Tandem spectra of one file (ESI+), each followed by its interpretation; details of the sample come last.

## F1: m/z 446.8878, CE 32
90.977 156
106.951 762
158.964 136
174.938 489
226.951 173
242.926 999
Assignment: Likely inorganic or metal-containing ion. Estimated probability 0.80. It comes off at 34 s.

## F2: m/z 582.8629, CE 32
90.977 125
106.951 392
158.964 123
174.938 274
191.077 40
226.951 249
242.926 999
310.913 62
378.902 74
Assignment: Likely inorganic or metal-containing ion. Estimated probability 0.80. It comes off at 35 s.

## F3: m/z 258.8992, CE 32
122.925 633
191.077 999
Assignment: Likely salt cluster ion: C3HO4F3NaK2+. Estimated probability 0.96. It comes off at 35 s.

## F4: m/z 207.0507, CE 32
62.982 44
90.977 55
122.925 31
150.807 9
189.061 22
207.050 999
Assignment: The ion is C6H13KN2NaO2+. Another ion of the same compound would help confirm this. It comes off at 34 s.

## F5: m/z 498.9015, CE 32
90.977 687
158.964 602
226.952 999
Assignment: Likely salt cluster ion: C7H3O10F6Na6+. Estimated probability 0.96. It comes off at 34 s.

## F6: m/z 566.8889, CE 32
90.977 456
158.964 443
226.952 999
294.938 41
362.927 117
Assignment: Likely inorganic or metal-containing ion. Estimated probability 0.80. It comes off at 35 s.

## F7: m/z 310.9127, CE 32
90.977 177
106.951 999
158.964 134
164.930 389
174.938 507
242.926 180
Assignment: Likely inorganic or metal-containing ion. Estimated probability 0.80. It comes off at 35 s.

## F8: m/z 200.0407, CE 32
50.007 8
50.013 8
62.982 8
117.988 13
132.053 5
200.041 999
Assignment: Likely inorganic or metal-containing ion. A better scan would help confirm this. Estimated probability 0.78. It comes off at 34 s.

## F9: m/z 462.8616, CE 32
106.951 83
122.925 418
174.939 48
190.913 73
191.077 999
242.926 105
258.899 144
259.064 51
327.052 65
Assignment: Likely salt cluster ion: C6O6F9Na2K2+. Estimated probability 0.58. The spectrum may be mixed. It comes off at 35 s.

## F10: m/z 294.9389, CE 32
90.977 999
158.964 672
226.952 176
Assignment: Likely inorganic or metal-containing ion. Estimated probability 0.80. It comes off at 34 s.

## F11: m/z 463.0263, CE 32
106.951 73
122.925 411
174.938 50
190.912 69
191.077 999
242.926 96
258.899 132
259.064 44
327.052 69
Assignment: Likely inorganic or metal-containing ion. A better scan would help confirm this. Estimated probability 0.78. It comes off at 35 s.

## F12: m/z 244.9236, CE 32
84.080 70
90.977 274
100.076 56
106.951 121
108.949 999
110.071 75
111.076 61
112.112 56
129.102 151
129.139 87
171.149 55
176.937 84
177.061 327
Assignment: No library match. Formula: undetermined. It comes off at 35 s.

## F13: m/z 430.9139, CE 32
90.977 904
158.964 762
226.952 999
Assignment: Likely inorganic or metal-containing ion. Estimated probability 0.80. It comes off at 34 s.

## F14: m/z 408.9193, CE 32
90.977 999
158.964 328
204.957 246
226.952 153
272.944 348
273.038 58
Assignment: Likely inorganic or metal-containing ion. Estimated probability 0.80. It comes off at 34 s.

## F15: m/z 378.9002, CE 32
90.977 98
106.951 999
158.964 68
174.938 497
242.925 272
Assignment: Likely inorganic or metal-containing ion. Estimated probability 0.80. It comes off at 34 s.

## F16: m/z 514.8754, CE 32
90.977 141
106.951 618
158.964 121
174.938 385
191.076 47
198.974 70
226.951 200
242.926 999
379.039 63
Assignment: Likely inorganic or metal-containing ion. Estimated probability 0.80. It comes off at 35 s.

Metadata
MS platform: Thermo Q Exactive HF-X Orbitrap
Run type: pooled QC
Run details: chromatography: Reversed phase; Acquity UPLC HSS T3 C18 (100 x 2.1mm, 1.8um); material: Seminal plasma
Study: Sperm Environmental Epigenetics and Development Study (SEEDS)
